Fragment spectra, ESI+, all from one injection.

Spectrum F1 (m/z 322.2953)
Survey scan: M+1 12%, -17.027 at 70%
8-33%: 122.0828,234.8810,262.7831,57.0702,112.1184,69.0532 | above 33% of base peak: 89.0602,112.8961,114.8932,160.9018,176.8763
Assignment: No confident match or formula. Eluted at 11.4 min. CE 35.

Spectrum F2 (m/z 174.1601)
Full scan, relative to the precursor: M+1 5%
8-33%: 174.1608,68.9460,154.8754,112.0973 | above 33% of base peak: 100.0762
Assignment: C8H20N3O+; most likely C8H19N3O as [M+H]+. No structure assigned. Eluted at 10.7 min. CE 35.
Fragment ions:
  100.0762 C5H10NO+
  174.1608 C8H20N3O+ (precursor)

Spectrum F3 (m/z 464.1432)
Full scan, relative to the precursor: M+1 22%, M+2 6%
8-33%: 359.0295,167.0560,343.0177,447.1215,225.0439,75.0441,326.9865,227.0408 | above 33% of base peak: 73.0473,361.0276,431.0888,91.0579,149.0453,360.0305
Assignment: Unassigned. Eluted at 14.1 min. CE 35.

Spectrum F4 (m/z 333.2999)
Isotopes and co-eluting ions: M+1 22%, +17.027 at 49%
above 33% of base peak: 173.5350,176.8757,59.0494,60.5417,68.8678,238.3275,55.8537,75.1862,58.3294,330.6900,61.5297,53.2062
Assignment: Best ion formula, uncertain: C19H41O4+. A better scan would help confirm this. Some main peaks are unassigned, so the spectrum may be mixed. Eluted at 12.5 min. CE 35.

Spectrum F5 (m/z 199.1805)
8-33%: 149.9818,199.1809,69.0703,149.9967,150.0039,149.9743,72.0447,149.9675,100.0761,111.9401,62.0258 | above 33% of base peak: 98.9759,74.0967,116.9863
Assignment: Best ion formula, uncertain: C11H23N2O+. Some main peaks are unassigned, so the spectrum may be mixed. The spectrum may be mixed. Eluted at 12.2 min. CE 35.

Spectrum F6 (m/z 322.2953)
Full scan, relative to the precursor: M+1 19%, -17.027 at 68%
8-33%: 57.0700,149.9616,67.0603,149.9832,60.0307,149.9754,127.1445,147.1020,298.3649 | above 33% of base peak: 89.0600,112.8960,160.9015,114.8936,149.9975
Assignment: Not annotated. Eluted at 12.1 min. CE 35.

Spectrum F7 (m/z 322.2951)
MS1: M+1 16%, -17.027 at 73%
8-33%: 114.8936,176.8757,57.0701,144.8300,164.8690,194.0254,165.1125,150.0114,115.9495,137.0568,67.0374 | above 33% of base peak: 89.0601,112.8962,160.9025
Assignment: No confident match or formula. Eluted at 10.0 min. CE 35.

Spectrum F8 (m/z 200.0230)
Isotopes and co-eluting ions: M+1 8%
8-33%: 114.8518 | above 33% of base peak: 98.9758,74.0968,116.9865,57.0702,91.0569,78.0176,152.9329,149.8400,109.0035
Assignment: Likely inorganic or metal-containing ion. A better scan would help confirm this. Eluted at 9.3 min. CE 35.

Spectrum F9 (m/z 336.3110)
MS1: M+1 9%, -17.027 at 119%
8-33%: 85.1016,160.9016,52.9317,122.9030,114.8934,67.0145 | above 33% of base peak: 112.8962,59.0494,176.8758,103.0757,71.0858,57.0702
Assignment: Best ion formula, uncertain: C18H42NO4+. Some main peaks are unassigned, so the spectrum may be mixed. Eluted at 9.4 min. CE 35.

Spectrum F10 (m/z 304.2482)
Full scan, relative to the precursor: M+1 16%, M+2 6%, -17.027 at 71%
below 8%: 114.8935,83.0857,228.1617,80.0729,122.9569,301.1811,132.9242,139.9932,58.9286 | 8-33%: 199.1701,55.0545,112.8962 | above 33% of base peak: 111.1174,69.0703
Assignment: Likely 2,2,4-Trimethyl-1,3-pentadienol diisobutyrate, CC(C)C(=O)OCC(C)(C)C(OC(=O)C(C)C)C(C)C (C16H30O4, [M+NH4]+). Likely class: Carboxylic acids and derivatives. Eluted at 14.5 min. CE 35.
Fragment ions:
  55.0545 C4H7+
  69.0703 C5H9+
  83.0857 C6H11+
  111.1174 C8H15+
  199.1701 C12H23O2+
Ranked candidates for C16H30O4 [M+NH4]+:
  2,2,4-Trimethyl-1,3-pentadienol diisobutyrate, CC(C)C(=O)OCC(C)(C)C(OC(=O)C(C)C)C(C)C 90%
  not listed 10%

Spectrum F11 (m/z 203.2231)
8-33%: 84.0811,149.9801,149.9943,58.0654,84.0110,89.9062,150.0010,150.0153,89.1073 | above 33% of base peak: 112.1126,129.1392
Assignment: C10H27N4+; most likely C10H26N4 as [M+H]+. No structure assigned. Some main peaks are unassigned, so the spectrum may be mixed. The spectrum may be mixed. Eluted at 11.7 min. CE 35.

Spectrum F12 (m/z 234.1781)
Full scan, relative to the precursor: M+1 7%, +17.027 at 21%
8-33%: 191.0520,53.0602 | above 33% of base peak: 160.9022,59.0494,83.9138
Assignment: Composition C12H25O4+; not identified further. What was isolated is the M+1 isotope of that ion. Eluted at 12.6 min. CE 35.

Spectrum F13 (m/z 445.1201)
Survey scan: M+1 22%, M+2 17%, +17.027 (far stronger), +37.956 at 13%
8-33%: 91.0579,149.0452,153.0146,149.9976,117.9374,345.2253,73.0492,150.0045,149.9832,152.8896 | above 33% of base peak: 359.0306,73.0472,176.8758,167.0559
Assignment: Likely siloxane background ion. Eluted at 12.6 min. CE 35.

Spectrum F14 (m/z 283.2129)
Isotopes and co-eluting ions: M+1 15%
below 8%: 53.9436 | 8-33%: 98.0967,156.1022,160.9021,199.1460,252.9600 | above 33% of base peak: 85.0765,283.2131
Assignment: Formula candidates: C14H27N4O2+, score 0.58. Assuming C14H27N4O2+: fragments: 199.1460 C10H19N2O2+, 156.1022 C8H14NO2+, 98.0967 C6H12N+, 85.0765 C4H9N2+. Eluted at 9.2 min. CE 35.

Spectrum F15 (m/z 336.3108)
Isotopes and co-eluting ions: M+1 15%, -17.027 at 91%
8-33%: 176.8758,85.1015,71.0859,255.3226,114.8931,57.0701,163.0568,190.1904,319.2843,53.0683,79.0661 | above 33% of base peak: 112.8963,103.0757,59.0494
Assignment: Best ion formula, uncertain: C18H42NO4+. Some main peaks are unassigned, so the spectrum may be mixed. Eluted at 14.0 min. CE 35.

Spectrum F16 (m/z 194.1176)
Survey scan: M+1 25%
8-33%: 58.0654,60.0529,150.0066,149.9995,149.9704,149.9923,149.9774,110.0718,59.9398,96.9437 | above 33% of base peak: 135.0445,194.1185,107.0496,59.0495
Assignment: C11H16NO2+; most likely C11H15NO2 as [M+H]+. No structure assigned. Eluted at 9.3 min. CE 35.
Fragment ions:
  58.0654 C3H8N+
  59.0495 C3H7O+
  107.0496 C7H7O+
  135.0445 C8H7O2+
  194.1185 C11H16NO2+ (precursor)

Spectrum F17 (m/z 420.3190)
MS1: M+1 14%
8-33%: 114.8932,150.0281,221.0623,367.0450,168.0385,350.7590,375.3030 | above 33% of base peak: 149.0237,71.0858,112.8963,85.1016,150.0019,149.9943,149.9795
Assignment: Composition C26H43O4+; not identified further. What was isolated is the M+1 isotope of that ion. Eluted at 12.7 min. CE 35.

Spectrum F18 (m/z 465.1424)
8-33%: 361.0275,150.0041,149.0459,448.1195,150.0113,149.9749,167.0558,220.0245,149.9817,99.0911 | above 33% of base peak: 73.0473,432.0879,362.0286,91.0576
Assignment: Likely metal adduct ion. A better scan would help confirm this. Eluted at 14.0 min. CE 35.

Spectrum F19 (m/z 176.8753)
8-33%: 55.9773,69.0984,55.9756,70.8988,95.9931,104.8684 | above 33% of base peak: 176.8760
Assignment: Likely inorganic or metal-containing ion. Eluted at 11.6 min. CE 35.

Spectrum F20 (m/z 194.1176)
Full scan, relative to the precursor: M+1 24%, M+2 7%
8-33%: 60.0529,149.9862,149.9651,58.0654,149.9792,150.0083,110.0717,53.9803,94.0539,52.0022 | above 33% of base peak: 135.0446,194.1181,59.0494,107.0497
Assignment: C11H16NO2+; most likely C11H15NO2 as [M+H]+. No structure assigned. Eluted at 11.5 min. CE 35.
Fragment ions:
  58.0654 C3H8N+
  59.0494 C3H7O+
  107.0497 C7H7O+
  135.0446 C8H7O2+
  194.1181 C11H16NO2+ (precursor)

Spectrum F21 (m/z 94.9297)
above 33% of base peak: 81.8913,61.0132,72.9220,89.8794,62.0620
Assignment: Likely inorganic or metal-containing ion. Eluted at 10.8 min. CE 35.

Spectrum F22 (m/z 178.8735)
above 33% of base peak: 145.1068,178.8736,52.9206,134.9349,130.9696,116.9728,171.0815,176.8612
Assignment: Likely inorganic or metal-containing ion. Eluted at 10.8 min. CE 35.

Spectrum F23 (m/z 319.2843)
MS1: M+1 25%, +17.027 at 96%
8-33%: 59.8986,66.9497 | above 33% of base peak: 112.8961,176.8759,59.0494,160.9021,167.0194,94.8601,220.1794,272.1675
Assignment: Best ion formula, uncertain: C18H39O4+. This ion alone may not settle the call. Some main peaks are unassigned, so the spectrum may be mixed. Eluted at 11.9 min. CE 35.

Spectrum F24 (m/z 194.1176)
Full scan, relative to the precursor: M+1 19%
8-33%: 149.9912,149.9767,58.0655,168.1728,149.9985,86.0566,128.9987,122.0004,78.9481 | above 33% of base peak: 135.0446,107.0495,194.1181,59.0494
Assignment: Composition C11H16NO2+; not identified further. A better scan would help confirm this. Eluted at 13.7 min. CE 35.
Fragment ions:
  58.0655 C3H8N+
  59.0494 C3H7O+
  107.0495 C7H7O+
  135.0446 C8H7O2+
  194.1181 C11H16NO2+ (precursor)
Ranked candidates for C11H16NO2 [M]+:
  (4-carboxyphenyl)methyl-trimethylazanium, C[N+](C)(C)Cc1ccc(C(=O)O)cc1 27%
  not listed 73%

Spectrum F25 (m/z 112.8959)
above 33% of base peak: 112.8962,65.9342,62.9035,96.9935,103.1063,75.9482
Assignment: Likely inorganic or metal-containing ion. Eluted at 14.6 min. CE 35.

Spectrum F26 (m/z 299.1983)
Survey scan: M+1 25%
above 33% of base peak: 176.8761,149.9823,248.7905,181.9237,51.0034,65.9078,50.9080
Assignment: Composition C15H32KO3+; not identified further. This ion alone may not settle the call. Some main peaks are unassigned, so the spectrum may be mixed. Eluted at 13.2 min. CE 35.

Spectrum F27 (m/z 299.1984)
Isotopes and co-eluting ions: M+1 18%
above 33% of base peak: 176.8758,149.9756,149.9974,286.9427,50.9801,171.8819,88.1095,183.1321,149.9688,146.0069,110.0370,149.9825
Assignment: Composition C15H32KO3+; not identified further. This ion alone may not settle the call. Some main peaks are unassigned, so the spectrum may be mixed. Eluted at 11.9 min. CE 35.

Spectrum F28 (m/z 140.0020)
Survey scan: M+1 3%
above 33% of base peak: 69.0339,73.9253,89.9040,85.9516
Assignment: Likely inorganic or metal-containing ion. Eluted at 13.5 min. CE 35.

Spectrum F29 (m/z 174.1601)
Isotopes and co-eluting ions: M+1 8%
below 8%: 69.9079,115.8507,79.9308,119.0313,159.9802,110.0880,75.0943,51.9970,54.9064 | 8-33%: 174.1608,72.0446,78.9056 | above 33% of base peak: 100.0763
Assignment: Tentatively N-[3-(3-aminopropylamino)propyl]acetamide, CC(=O)NCCCNCCCN (C8H19N3O, [M+H]+). Likely class: Carboxylic acids and derivatives. A better scan would help confirm this. Eluted at 9.9 min. CE 35.
Fragment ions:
  72.0446 C3H6NO+
  100.0763 C5H10NO+
  174.1608 C8H20N3O+ (precursor)
Ranked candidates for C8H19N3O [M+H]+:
  N-[3-(3-aminopropylamino)propyl]acetamide, CC(=O)NCCCNCCCN 59%
  not listed 41%

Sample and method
Species: Vibrio cholerae
Acquired on: Thermo Fusion Orbitrap
Study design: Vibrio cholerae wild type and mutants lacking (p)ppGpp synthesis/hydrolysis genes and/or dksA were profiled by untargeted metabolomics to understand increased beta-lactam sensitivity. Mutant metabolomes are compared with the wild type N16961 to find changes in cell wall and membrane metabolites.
Method: hilic pos
Strain: N16961 background
Material: bacterial cells
This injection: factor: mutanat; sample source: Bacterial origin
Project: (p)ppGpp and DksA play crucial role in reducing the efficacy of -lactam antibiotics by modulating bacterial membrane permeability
